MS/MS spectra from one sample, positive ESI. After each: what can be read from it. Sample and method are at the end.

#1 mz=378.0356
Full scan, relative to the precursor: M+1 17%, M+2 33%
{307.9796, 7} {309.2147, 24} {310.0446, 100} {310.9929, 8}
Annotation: Reads as inorganic or metal-containing ion. This scan alone may not settle the call. It comes off at 53.4 min. CE 35.

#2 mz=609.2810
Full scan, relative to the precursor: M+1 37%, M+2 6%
{174.2087, 3} {192.2444, 2} {195.1011, 16}(C11H15O3+) {224.1578, 3} {236.1424, 6}(C17H18N+) {336.2146, 2} {348.1923, 2} {365.2057, 13}(C19H29N2O5+) {366.2336, 5} {368.0648, 10}
{369.1202, 3} {397.2277, 92}(C27H29N2O+) {398.2017, 24} {399.1763, 3} {434.2457, 3} {436.2254, 13}(C30H30NO2+ (C3H11NO7 lost)) {437.1757, 4} {448.1937, 100} {449.2278, 24} {450.3360, 5}
{548.2437, 4} {577.2010, 22} {578.2473, 9} {580.3412, 3} {591.2209, 3} {592.2154, 4} {593.1857, 2}
Annotation: [M+H]+ of C33H40N2O9; best candidate, uncertain: Reserpine, COC(=O)C1C2CC3c4[nH]c5cc(OC)ccc5c4CCN3CC2CC(OC(=O)c2cc(OC)c(OC)c(OC)c2)C1OC. This scan alone may not settle the call. It comes off at 53.2 min. CE 35.
Possible structures for C33H40N2O9 [M+H]+ (probability): Reserpine, COC(=O)C1C2CC3c4[nH]c5cc(OC)ccc5c4CCN3CC2CC(OC(=O)c2cc(OC)c(OC)c(OC)c2)C1OC (0.52) | Methoserpidine, COC(=O)C1C2CC3c4[nH]c5ccc(OC)cc5c4CCN3CC2CC(OC(=O)c2cc(OC)c(OC)c(OC)c2)C1OC (0.15) | something else (0.33)

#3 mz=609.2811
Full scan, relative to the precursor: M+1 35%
{174.1797, 3} {195.0728, 17} {224.1312, 3} {236.1267, 9}(C13H18NO3+) {336.2443, 2} {365.2379, 11} {366.2244, 4} {368.2244, 10} {369.2426, 2} {380.2958, 2}
{397.2260, 95} {398.2601, 23} {399.2982, 3} {434.2321, 3} {436.1437, 16} {437.2641, 3} {448.2866, 100}(C29H38NO3+ (C4H3NO6 lost)) {449.2802, 18}(C28H37N2O3+ (C5H4O6 lost)) {450.2579, 4} {548.3016, 2}
{577.2594, 22}(C32H37N2O8+ (CH4O lost)) {578.3535, 8} {580.2570, 2} {591.1909, 3} {592.2925, 4} {593.2258, 2}
Annotation: [M+H]+ of C33H40N2O9; best candidate, uncertain: Reserpine, COC(=O)C1C2CC3c4[nH]c5cc(OC)ccc5c4CCN3CC2CC(OC(=O)c2cc(OC)c(OC)c(OC)c2)C1OC. This scan alone may not settle the call. It comes off at 53.4 min. CE 35.
Possible structures for C33H40N2O9 [M+H]+ (probability): Reserpine, COC(=O)C1C2CC3c4[nH]c5cc(OC)ccc5c4CCN3CC2CC(OC(=O)c2cc(OC)c(OC)c(OC)c2)C1OC (0.52) | Methoserpidine, COC(=O)C1C2CC3c4[nH]c5ccc(OC)cc5c4CCN3CC2CC(OC(=O)c2cc(OC)c(OC)c(OC)c2)C1OC (0.13) | something else (0.35)

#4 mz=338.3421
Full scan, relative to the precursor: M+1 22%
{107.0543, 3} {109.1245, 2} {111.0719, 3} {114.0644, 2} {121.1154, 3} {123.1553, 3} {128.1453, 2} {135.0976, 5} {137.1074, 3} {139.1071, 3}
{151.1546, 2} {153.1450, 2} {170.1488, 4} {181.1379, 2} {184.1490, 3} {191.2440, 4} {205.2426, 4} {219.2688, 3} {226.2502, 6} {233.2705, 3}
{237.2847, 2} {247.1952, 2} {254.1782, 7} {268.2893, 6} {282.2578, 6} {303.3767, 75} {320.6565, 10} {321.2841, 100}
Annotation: Ion formula probably C22H44NO+. This scan alone may not settle the call. Much of the strong signal is not assigned to this ion. It comes off at 53.4 min. CE 35.

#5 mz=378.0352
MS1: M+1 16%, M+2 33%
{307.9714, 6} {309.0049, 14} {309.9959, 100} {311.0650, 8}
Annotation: Reads as inorganic or metal-containing ion. This scan alone may not settle the call. It comes off at 53.3 min. CE 35.

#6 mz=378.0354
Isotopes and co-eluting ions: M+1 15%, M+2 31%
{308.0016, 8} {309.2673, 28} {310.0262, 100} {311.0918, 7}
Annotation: Reads as inorganic or metal-containing ion. This scan alone may not settle the call. It comes off at 53.1 min. CE 35.

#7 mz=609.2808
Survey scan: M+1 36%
{174.0858, 2} {195.1222, 15}(C8H19O5+) {224.0659, 3} {236.1462, 8} {348.2726, 2} {365.2012, 13}(C26H25N2+) {366.2703, 4} {368.2366, 11}(C27H30N+) {397.1838, 100} {398.2783, 22}
{399.3393, 4} {434.3074, 2} {436.2240, 13} {437.1732, 4} {448.2098, 98}(C27H30NO5+ (C6H11NO4 lost)) {449.2816, 27}(C28H37N2O3+ (C5H4O6 lost)) {450.3488, 3} {548.0568, 2} {577.1920, 22} {578.2732, 8}
{579.4202, 3} {591.3191, 3} {592.2426, 4} {593.3773, 3}
Annotation: [M+H]+ of C33H40N2O9; best candidate, uncertain: Reserpine, COC(=O)C1C2CC3c4[nH]c5cc(OC)ccc5c4CCN3CC2CC(OC(=O)c2cc(OC)c(OC)c(OC)c2)C1OC. This scan alone may not settle the call. It comes off at 53.3 min. CE 35.
Possible structures for C33H40N2O9 [M+H]+ (probability): Reserpine, COC(=O)C1C2CC3c4[nH]c5cc(OC)ccc5c4CCN3CC2CC(OC(=O)c2cc(OC)c(OC)c(OC)c2)C1OC (0.58) | Methoserpidine, COC(=O)C1C2CC3c4[nH]c5ccc(OC)cc5c4CCN3CC2CC(OC(=O)c2cc(OC)c(OC)c(OC)c2)C1OC (0.17) | something else (0.25)

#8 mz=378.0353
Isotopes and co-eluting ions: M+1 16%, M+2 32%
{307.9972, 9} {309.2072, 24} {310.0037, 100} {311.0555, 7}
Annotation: Reads as inorganic or metal-containing ion. This scan alone may not settle the call. It comes off at 53.3 min. CE 35.

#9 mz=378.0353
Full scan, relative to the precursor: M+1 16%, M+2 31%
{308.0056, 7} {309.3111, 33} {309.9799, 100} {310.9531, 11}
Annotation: Reads as inorganic or metal-containing ion. It comes off at 53.2 min. CE 35.

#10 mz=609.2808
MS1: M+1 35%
{174.0624, 4} {195.0373, 18} {196.1364, 7} {224.0870, 2} {236.2345, 8} {237.2627, 3} {349.2271, 3} {365.2125, 9}(C24H29O3+) {366.2303, 12} {368.2783, 8}
{369.3090, 8} {381.2237, 2} {397.2337, 54} {398.2649, 93} {435.4556, 5} {436.2668, 9} {437.2766, 11} {448.2283, 68}(C31H30NO2+ (C2H11NO7 lost)) {449.2784, 100}(C28H37N2O3+ (C5H4O6 lost)) {561.3539, 2}
{577.3458, 9} {578.2795, 33} {592.2794, 5} {593.2201, 6}
Annotation: [M+H]+ of C33H40N2O9; best candidate, uncertain: Reserpine, COC(=O)C1C2CC3c4[nH]c5cc(OC)ccc5c4CCN3CC2CC(OC(=O)c2cc(OC)c(OC)c(OC)c2)C1OC. This scan alone may not settle the call. It comes off at 53.2 min. CE 35.
Possible structures for C33H40N2O9 [M+H]+ (probability): Reserpine, COC(=O)C1C2CC3c4[nH]c5cc(OC)ccc5c4CCN3CC2CC(OC(=O)c2cc(OC)c(OC)c(OC)c2)C1OC (0.52) | Methoserpidine, COC(=O)C1C2CC3c4[nH]c5ccc(OC)cc5c4CCN3CC2CC(OC(=O)c2cc(OC)c(OC)c(OC)c2)C1OC (0.13) | something else (0.35)

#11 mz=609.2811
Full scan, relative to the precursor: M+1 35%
{174.1642, 3} {192.1621, 2} {195.0847, 19}(C7H15O6+) {196.0947, 6} {224.2382, 3} {236.1076, 8}(C16H14NO+) {237.1907, 2} {337.2053, 2} {365.3257, 9} {366.2600, 12}
{368.2206, 8}(C23H30NO3+) {369.2263, 8} {381.3195, 2} {397.2357, 60} {398.2147, 94} {404.2501, 2} {414.3363, 2} {435.1682, 3} {436.1994, 13} {437.3150, 13}
{448.2252, 68}(C31H30NO2+ (C2H11NO7 lost)) {449.1875, 100}(C22H29N2O8+ (C11H12O lost)) {577.2573, 6}(C32H37N2O8+ (CH4O lost)) {578.2634, 35} {592.2985, 7} {593.2630, 4}
Annotation: [M+H]+ of C33H40N2O9; best candidate, uncertain: Reserpine, COC(=O)C1C2CC3c4[nH]c5cc(OC)ccc5c4CCN3CC2CC(OC(=O)c2cc(OC)c(OC)c(OC)c2)C1OC. This scan alone may not settle the call. It comes off at 53.1 min. CE 35.
Possible structures for C33H40N2O9 [M+H]+ (probability): Reserpine, COC(=O)C1C2CC3c4[nH]c5cc(OC)ccc5c4CCN3CC2CC(OC(=O)c2cc(OC)c(OC)c(OC)c2)C1OC (0.52) | Methoserpidine, COC(=O)C1C2CC3c4[nH]c5ccc(OC)cc5c4CCN3CC2CC(OC(=O)c2cc(OC)c(OC)c(OC)c2)C1OC (0.15) | something else (0.33)

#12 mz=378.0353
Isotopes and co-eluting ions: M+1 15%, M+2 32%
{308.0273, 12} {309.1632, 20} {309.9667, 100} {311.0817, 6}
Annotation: Reads as inorganic or metal-containing ion. This scan alone may not settle the call. It comes off at 53.2 min. CE 35.

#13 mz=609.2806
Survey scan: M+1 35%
{174.1272, 4} {192.0809, 2} {195.0644, 16}(C10H11O4+) {196.0661, 5} {224.1268, 3} {236.1530, 7} {237.2529, 3} {337.1417, 2} {365.2433, 7}(C20H33N2O4+) {366.2740, 12}
{368.2267, 9} {369.2208, 9} {397.2344, 61} {398.1945, 99}(C23H28NO5+) {414.3699, 2} {434.1572, 3} {435.3773, 4} {436.3167, 10} {437.2772, 13} {448.1934, 65}
{449.2507, 100} {577.2530, 6}(C32H37N2O8+ (CH4O lost)) {578.2594, 40} {592.3273, 3} {593.1558, 4}
Annotation: Ion formula probably C33H41N2O9+. It comes off at 53.3 min. CE 35.

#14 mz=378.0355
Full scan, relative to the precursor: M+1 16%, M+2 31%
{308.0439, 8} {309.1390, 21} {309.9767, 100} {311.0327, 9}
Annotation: Reads as inorganic or metal-containing ion. This scan alone may not settle the call. It comes off at 53.1 min. CE 35.

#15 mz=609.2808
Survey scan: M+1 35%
{174.2097, 2} {192.2086, 3} {195.0971, 21}(C6H15N2O5+) {196.1112, 7}(C14H14N+) {224.1755, 3} {236.1954, 9} {237.2531, 4} {336.2426, 2} {347.9694, 3} {365.2662, 10}
{366.2627, 14} {367.2101, 2} {368.2223, 10}(C23H30NO3+) {369.2623, 11} {381.2794, 2} {397.2455, 74} {398.2198, 95} {434.1473, 3} {435.2704, 3} {436.2201, 13}
{437.2501, 13} {448.1953, 89}(C23H30NO8+ (C10H11NO lost)) {449.2818, 100}(C28H37N2O3+ (C5H4O6 lost)) {577.4324, 13} {578.3261, 33} {592.2700, 5} {593.3376, 6}
Annotation: [M+H]+ of C33H40N2O9; best candidate, uncertain: Reserpine, COC(=O)C1C2CC3c4[nH]c5cc(OC)ccc5c4CCN3CC2CC(OC(=O)c2cc(OC)c(OC)c(OC)c2)C1OC. This scan alone may not settle the call. It comes off at 53.4 min. CE 35.
Possible structures for C33H40N2O9 [M+H]+ (probability): Reserpine, COC(=O)C1C2CC3c4[nH]c5cc(OC)ccc5c4CCN3CC2CC(OC(=O)c2cc(OC)c(OC)c(OC)c2)C1OC (0.58) | Methoserpidine, COC(=O)C1C2CC3c4[nH]c5ccc(OC)cc5c4CCN3CC2CC(OC(=O)c2cc(OC)c(OC)c(OC)c2)C1OC (0.17) | something else (0.25)

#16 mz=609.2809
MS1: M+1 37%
{174.1338, 2} {195.0683, 19} {196.0789, 6} {224.1183, 3} {236.1734, 9} {237.2642, 4} {337.2242, 3} {349.2764, 4} {365.1851, 8}(C22H25N2O3+) {366.2239, 15}
{367.3947, 3} {368.2448, 7}(C20H34NO5+) {369.2386, 8}(C19H33N2O5+) {397.2342, 67} {398.2517, 100} {434.2582, 2} {435.1389, 3} {436.1871, 9} {437.2611, 13} {448.2436, 65}
{449.2451, 100} {561.2433, 2} {577.3868, 7} {578.2945, 34} {592.2111, 5} {593.2340, 3} {594.1928, 2}
Annotation: Ion formula probably C33H41N2O9+. This scan alone may not settle the call. It comes off at 53.3 min. CE 35.

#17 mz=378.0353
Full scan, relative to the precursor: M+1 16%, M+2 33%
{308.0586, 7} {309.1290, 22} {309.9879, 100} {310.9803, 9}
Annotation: Reads as inorganic or metal-containing ion. This scan alone may not settle the call. It comes off at 53.4 min. CE 35.

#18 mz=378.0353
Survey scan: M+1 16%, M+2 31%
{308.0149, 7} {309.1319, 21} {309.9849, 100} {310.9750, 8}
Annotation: Reads as inorganic or metal-containing ion. This scan alone may not settle the call. It comes off at 53.2 min. CE 35.

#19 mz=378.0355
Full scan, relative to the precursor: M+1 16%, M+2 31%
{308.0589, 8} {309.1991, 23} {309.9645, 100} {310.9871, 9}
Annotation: Reads as inorganic or metal-containing ion. This scan alone may not settle the call. It comes off at 53.4 min. CE 35.

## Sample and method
Listed for the study as a whole: Jatropha curcas, blank sample
Instrument: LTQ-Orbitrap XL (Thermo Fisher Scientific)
Sample metadata: tissue: fruit; organism: Jatropha curcas; isolate: KDRI2022_SE15_JC0001
Project: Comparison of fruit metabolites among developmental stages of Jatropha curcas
